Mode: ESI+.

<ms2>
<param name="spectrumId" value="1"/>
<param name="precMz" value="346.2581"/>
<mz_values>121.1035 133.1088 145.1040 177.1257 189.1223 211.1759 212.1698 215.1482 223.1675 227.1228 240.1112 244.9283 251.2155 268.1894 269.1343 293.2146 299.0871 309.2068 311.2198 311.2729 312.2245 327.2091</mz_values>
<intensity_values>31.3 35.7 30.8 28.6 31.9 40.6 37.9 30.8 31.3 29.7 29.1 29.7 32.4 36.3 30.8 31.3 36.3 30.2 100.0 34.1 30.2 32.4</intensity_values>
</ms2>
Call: Ion formula probably C18H36NO5+. This scan alone may not settle the call. Much of the strong signal is not assigned to this ion. Retention 4.0 min.

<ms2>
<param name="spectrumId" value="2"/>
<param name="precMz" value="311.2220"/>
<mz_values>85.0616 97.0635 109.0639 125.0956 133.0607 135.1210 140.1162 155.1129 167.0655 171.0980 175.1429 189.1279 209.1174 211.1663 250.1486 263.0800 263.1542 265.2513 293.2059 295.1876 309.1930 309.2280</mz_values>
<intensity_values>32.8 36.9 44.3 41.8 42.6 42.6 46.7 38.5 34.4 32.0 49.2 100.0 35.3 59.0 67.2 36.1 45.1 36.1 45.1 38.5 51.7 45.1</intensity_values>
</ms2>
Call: Ion formula probably C18H31O4+. Much of the strong signal is not assigned to this ion. Retention 4.0 min.

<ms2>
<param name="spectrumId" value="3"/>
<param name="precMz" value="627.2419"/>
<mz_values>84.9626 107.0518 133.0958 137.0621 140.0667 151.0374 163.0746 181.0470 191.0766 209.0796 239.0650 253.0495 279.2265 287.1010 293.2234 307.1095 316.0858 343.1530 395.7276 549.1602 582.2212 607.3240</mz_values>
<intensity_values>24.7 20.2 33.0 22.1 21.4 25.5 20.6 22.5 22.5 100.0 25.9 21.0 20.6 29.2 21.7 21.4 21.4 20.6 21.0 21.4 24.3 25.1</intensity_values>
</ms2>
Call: Precursor loses CH3NO to 582.2212. Fragments with one fitting formula: 133.0958 C5H13N2O2+. Retention 4.1 min.

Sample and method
Sample origin: Homo sapiens
Mass spectrometer: maXis
Treatment: personal products resumed
Method: C18 positive ESI, maXis Q-TOF
Time: week 8.5
Clinical group: healthy
Material: skin swab, Arm
Title: BP-Microbiome Skin samples 12 volunteers
